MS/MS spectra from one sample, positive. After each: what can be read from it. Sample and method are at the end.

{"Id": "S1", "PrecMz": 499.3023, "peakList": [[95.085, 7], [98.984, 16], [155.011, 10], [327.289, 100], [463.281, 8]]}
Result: Tentatively the lipid LPG 17:0 (C23H47O9P, [M+H]+). Confidence 0.95. Retention time: 782 s.
Annotated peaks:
- m/z 95.085 C7H11+
- m/z 98.984 H4O4P+
- m/z 155.011 C3H8O5P+
- m/z 327.289 C20H39O3+
- m/z 463.281 C23H44O7P+

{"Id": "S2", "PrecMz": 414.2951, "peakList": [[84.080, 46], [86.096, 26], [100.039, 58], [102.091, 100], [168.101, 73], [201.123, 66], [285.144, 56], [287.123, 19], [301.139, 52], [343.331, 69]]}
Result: By mass alone: 100.039 C4H6NO2+, 86.096 C5H12N+, 84.080 C5H10N+. Possible markers: 86.096 (leucine or isoleucine immonium), 84.080 (lysine or pipecolate immonium). Formula: undetermined. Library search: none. Retention time: 764 s.

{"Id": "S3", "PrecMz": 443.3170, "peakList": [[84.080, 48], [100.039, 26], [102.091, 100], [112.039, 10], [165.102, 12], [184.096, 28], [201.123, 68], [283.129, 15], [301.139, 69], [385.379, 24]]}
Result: By mass alone: 112.039 C5H6NO2+, 100.039 C4H6NO2+, 84.080 C5H10N+. Possible markers: 84.080 (lysine or pipecolate immonium). Formula: undetermined. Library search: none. Retention time: 884 s.

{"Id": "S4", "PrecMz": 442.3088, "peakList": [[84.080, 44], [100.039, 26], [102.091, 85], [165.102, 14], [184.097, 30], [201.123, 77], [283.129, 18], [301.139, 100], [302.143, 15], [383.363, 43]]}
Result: By mass alone: 100.039 C4H6NO2+, 84.080 C5H10N+. Possible markers: 84.080 (lysine or pipecolate immonium). Formula: undetermined. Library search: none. Retention time: 829 s.

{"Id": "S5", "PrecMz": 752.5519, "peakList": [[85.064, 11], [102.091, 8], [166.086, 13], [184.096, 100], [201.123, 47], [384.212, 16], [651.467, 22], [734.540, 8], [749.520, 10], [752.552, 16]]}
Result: Formula: undetermined. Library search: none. Retention time: 816 s.

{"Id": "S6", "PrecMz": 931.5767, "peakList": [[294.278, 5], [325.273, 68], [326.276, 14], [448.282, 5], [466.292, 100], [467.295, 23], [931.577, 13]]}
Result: Best ion formula, uncertain: C44H89N2O14P2+. Confidence 0.81. Retention time: 736 s.
Annotated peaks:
- m/z 294.278 C19H36NO+
- m/z 325.273 C20H37O3+
- m/z 931.577 C44H89N2O14P2+ precursor

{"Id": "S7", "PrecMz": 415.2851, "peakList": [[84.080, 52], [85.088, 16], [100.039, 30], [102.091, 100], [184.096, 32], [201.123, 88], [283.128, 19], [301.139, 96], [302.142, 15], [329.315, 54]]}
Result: By mass alone: 100.039 C4H6NO2+, 84.080 C5H10N+. Possible markers: 84.080 (lysine or pipecolate immonium). Formula: undetermined. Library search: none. Retention time: 743 s.

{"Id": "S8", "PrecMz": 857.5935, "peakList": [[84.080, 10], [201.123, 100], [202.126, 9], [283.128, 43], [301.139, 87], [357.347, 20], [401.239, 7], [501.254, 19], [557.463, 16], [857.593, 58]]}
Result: Likely formula C43H80N6O11 ([M+H]+, ion C43H81N6O11+). Confidence 0.75. Retention time: 806 s.
Annotated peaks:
- m/z 84.080 C5H10N+
- m/z 201.123 C9H17N2O3+
- m/z 283.128 C13H19N2O5+
- m/z 357.347 C21H45N2O2+
- m/z 557.463 C30H61N4O5+
- m/z 857.593 C43H81N6O11+ precursor
Possible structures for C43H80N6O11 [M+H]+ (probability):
- CCCCCCCCCCCCCCCC(=O)NCCCCCN(O)C(=O)CCC(=O)NCCCCCN(O)C(=O)CCC(=O)NCCCCCN(O)C(=O)CCC(=O)O (in silico), p=0.17
- other, p=0.83

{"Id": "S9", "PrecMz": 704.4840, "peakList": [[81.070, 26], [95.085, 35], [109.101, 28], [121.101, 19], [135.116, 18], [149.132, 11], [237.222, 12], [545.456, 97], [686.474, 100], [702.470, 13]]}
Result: Tentatively the lipid PE 32:2;O (C37H70NO9P, [M+H]+). Confidence 0.53. Retention time: 1008 s.
Annotated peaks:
- m/z 81.070 C6H9+
- m/z 95.085 C7H11+
- m/z 109.101 C8H13+
- m/z 121.101 C9H13+
- m/z 135.116 C10H15+
- m/z 149.132 C11H17+
- m/z 237.222 C16H29O+
- m/z 545.456 C35H61O4+
- m/z 686.474 C37H69NO8P+

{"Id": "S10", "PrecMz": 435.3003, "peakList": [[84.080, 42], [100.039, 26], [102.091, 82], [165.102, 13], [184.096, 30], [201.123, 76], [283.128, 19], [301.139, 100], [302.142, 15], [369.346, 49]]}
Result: Best ion formula, uncertain: C28H39N2O2+. A better scan would help confirm this. Much of the strong signal is not assigned to this ion. Retention time: 788 s.

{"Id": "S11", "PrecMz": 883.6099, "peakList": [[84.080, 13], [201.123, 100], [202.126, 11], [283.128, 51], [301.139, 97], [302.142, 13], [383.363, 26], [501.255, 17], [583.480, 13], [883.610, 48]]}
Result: Best ion formula, uncertain: C45H83N6O11+. Confidence 0.61. Retention time: 828 s.
Annotated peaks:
- m/z 84.080 C5H10N+
- m/z 201.123 C9H17N2O3+
- m/z 383.363 C23H47N2O2+
- m/z 501.255 C22H37N4O9+
- m/z 883.610 C45H83N6O11+ precursor
Possible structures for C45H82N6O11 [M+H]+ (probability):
- CCCCCCCCC=CCCCCCCCC(=O)NCCCCCN(O)C(=O)CCC(=O)NCCCCCN(O)C(=O)CCC(=O)NCCCCCN(O)C(=O)CCC(=O)O (in silico), p=0.12
- other, p=0.88

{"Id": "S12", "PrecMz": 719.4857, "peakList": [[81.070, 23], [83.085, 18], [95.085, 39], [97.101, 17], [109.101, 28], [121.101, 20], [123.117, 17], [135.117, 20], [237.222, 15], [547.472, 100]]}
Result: Best ion formula, uncertain: C38H72O10P+. Retention time: 1069 s.
Annotated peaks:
- m/z 81.070 C6H9+
- m/z 83.085 C6H11+
- m/z 95.085 C7H11+
- m/z 97.101 C7H13+
- m/z 109.101 C8H13+
- m/z 121.101 C9H13+
- m/z 123.117 C9H15+
- m/z 135.117 C10H15+
- m/z 237.222 C16H29O+
- m/z 547.472 C35H63O4+

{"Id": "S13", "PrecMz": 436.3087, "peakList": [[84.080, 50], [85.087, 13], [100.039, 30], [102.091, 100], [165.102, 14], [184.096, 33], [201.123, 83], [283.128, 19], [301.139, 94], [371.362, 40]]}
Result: By mass alone: 100.039 C4H6NO2+, 84.080 C5H10N+. Possible markers: 84.080 (lysine or pipecolate immonium). Formula: undetermined. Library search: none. Retention time: 839 s.

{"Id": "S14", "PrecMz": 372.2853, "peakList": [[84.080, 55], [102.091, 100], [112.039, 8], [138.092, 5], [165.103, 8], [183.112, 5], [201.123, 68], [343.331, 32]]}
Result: Likely formula C19H37N3O4 ([M+H]+, ion C19H38N3O4+). Confidence 0.71. Retention time: 732 s.
Annotated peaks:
- m/z 84.080 C5H10N+
- m/z 102.091 C5H12NO+
- m/z 112.039 C5H6NO2+
- m/z 138.092 C8H12NO+
- m/z 183.112 C9H15N2O2+
- m/z 201.123 C9H17N2O3+

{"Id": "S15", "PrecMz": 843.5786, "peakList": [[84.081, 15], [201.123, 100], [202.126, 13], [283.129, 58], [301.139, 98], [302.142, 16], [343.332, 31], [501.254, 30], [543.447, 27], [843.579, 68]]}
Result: Best ion formula, uncertain: C42H79N6O11+. Confidence 0.59. Retention time: 768 s.
Annotated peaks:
- m/z 84.081 C5H10N+
- m/z 201.123 C9H17N2O3+
- m/z 343.332 C20H43N2O2+
- m/z 543.447 C29H59N4O5+
- m/z 843.579 C42H79N6O11+ precursor

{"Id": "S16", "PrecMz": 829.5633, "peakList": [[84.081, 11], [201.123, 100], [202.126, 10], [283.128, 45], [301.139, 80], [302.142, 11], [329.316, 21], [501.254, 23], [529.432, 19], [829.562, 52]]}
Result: Likely formula C41H76N6O11 ([M+H]+, ion C41H77N6O11+). Confidence 0.81. Retention time: 743 s.
Annotated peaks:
- m/z 84.081 C5H10N+
- m/z 201.123 C9H17N2O3+
- m/z 329.316 C19H41N2O2+
- m/z 529.432 C28H57N4O5+
- m/z 829.562 C41H77N6O11+ precursor
Possible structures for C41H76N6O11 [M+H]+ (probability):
- CCCCCCCCCCCCCC(=O)NCCCCCN(O)C(=O)CCC(=O)NCCCCCN(O)C(=O)CCC(=O)NCCCCCN(O)C(=O)CCC(=O)O (in silico), p=0.14
- CC(C)CCCCCCCCCCC(=O)N(O)CCCCCNC(=O)CCC(=O)N(O)CCCCCNC(=O)CCC(=O)N(O)CCCCCNC(=O)CCC(=O)O (in silico), p=0.03
- other, p=0.83

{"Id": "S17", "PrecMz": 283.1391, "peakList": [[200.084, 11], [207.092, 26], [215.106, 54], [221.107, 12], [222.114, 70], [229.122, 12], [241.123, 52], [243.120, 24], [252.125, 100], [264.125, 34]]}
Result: Reads as calcium adduct ion (CaC12H25N3S+). Confidence 0.51. Retention time: 948 s.

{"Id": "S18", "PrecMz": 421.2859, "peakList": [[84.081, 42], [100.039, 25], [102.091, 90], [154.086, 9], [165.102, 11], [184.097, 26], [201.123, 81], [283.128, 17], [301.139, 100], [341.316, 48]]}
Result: By mass alone: 100.039 C4H6NO2+, 84.081 C5H10N+. Possible markers: 84.081 (lysine or pipecolate immonium). Formula: undetermined. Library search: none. Retention time: 724 s.

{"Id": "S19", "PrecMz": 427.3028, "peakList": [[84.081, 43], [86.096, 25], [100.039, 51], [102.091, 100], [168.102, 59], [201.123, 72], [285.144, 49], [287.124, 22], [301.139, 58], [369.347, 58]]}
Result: By mass alone: 100.039 C4H6NO2+, 86.096 C5H12N+, 84.081 C5H10N+. Possible markers: 86.096 (leucine or isoleucine immonium), 84.081 (lysine or pipecolate immonium). Formula: undetermined. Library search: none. Retention time: 784 s.

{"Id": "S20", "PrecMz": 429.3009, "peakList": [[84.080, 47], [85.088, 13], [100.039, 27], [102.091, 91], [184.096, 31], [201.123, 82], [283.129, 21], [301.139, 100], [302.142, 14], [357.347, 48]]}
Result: By mass alone: 100.039 C4H6NO2+, 84.080 C5H10N+. Possible markers: 84.080 (lysine or pipecolate immonium). Formula: undetermined. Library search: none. Retention time: 815 s.

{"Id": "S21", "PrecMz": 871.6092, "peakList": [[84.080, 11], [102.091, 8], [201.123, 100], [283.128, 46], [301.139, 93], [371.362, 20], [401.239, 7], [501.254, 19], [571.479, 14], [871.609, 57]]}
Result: Best ion formula, uncertain: C44H83N6O11+. Confidence 0.68. Retention time: 839 s.
Annotated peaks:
- m/z 84.080 C5H10N+
- m/z 102.091 C5H12NO+
- m/z 201.123 C9H17N2O3+
- m/z 371.362 C22H47N2O2+
- m/z 571.479 C31H63N4O5+
- m/z 871.609 C44H83N6O11+ precursor
Possible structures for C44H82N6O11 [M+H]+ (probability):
- CCCCCCCCCCCCCCCCC(=O)NCCCCCN(O)C(=O)CCC(=O)NCCCCCN(O)C(=O)CCC(=O)NCCCCCN(O)C(=O)CCC(=O)O (in silico), p=0.15
- other, p=0.85

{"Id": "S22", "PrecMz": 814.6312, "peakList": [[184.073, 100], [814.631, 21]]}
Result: Likely formula C46H88NO8P ([M+H]+, ion C46H89NO8P+). Likely class: Glycerophospholipids. Confidence 1.00. Retention time: 1011 s.
Annotated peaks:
- m/z 184.073 C5H15NO4P+
- m/z 814.631 C46H89NO8P+ precursor

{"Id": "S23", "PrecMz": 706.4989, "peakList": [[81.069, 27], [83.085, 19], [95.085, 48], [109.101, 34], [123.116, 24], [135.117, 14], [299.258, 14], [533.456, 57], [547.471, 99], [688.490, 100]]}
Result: Precursor loses H2O to 688.490. Candidate ion formulas, none certain: C37H73NO9P+ (96% of fragment height). The first would be C37H72NO9P as [M+H]+. Under C37H73NO9P+: fragment formulas: 688.490 C37H71NO8P+, 547.471 C35H63O4+, 533.456 C34H61O4+, 299.258 C18H35O3+, 135.117 C10H15+, 123.116 C9H15+, 109.101 C8H13+, 95.085 C7H11+, 83.085 C6H11+, 81.069 C6H9+. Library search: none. Retention time: 1058 s.

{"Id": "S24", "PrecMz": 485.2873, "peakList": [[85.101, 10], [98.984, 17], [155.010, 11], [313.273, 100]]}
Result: Tentatively the lipid LPG 16:0 (C22H45O9P, [M+H]+). Confidence 0.51. Retention time: 751 s.
Annotated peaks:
- m/z 85.101 C6H13+
- m/z 98.984 H4O4P+
- m/z 155.010 C3H8O5P+
- m/z 313.273 C19H37O3+

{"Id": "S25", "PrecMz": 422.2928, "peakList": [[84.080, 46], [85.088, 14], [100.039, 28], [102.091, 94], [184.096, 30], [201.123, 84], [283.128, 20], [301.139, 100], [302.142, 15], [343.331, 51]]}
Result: By mass alone: 100.039 C4H6NO2+, 84.080 C5H10N+. Possible markers: 84.080 (lysine or pipecolate immonium). Formula: undetermined. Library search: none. Retention time: 767 s.

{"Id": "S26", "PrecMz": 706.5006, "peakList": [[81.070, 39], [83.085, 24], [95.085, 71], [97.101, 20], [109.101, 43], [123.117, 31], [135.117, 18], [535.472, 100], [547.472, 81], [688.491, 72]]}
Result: Precursor loses H2O to 688.491. Candidate ion formulas, none certain: C37H73NO9P+ (100% of fragment height); C44H68NO6+ (100% of fragment height). The first would be C37H72NO9P as [M+H]+. Under C37H73NO9P+: fragment formulas: 688.491 C37H71NO8P+, 547.472 C35H63O4+, 535.472 C34H63O4+, 135.117 C10H15+, 123.117 C9H15+, 109.101 C8H13+, 97.101 C7H13+, 95.085 C7H11+, 83.085 C6H11+, 81.070 C6H9+. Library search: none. Retention time: 1080 s.

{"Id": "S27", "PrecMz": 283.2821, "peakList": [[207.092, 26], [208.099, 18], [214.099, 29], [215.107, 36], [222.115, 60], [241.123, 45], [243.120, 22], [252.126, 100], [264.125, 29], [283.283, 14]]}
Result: Formula: undetermined. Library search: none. Retention time: 949 s.

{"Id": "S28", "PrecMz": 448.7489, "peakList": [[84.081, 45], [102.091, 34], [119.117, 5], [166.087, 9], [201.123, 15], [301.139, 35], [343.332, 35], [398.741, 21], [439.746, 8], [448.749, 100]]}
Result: By mass alone: 166.087 C9H12NO2+, 119.117 C5H15N2O+, 84.081 C5H10N+. Possible markers: 84.081 (lysine or pipecolate immonium). Formula: undetermined. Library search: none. Retention time: 770 s.

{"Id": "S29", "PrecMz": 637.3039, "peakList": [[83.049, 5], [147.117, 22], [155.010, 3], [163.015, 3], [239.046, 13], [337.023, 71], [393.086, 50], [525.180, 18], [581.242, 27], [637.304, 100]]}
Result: [M+H]+ of C33H50O8P2; best candidate, uncertain: CC(C)(C)c1ccc(OP2(=O)OCC3(CO2)COP(=O)(Oc2ccc(C(C)(C)C)cc2C(C)(C)C)OC3)c(C(C)(C)C)c1. Confidence 0.63. Retention time: 1003 s.
Annotated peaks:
- m/z 83.049 C5H7O+
- m/z 147.117 C11H15+
- m/z 155.010 C3H8O5P+
- m/z 163.015 C5H8O4P+
- m/z 239.046 C11H12O4P+
- m/z 337.023 C11H15O8P2+
- m/z 393.086 C15H23O8P2+
- m/z 525.180 C25H35O8P2+
- m/z 581.242 C29H43O8P2+
- m/z 637.304 C33H51O8P2+ precursor
Possible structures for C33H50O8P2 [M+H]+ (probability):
- CC(C)(C)c1ccc(OP2(=O)OCC3(CO2)COP(=O)(Oc2ccc(C(C)(C)C)cc2C(C)(C)C)OC3)c(C(C)(C)C)c1, p=0.63
- other, p=0.37

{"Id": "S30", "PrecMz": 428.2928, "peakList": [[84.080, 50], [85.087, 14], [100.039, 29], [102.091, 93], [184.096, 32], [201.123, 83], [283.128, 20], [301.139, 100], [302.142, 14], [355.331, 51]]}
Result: By mass alone: 100.039 C4H6NO2+, 84.080 C5H10N+. Possible markers: 84.080 (lysine or pipecolate immonium). Formula: undetermined. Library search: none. Retention time: 763 s.

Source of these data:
Sample origin: Pleionea
MS platform: impact II
Sample: strain: CnH1-48; medium: agar; extract: Lyophilized
Study: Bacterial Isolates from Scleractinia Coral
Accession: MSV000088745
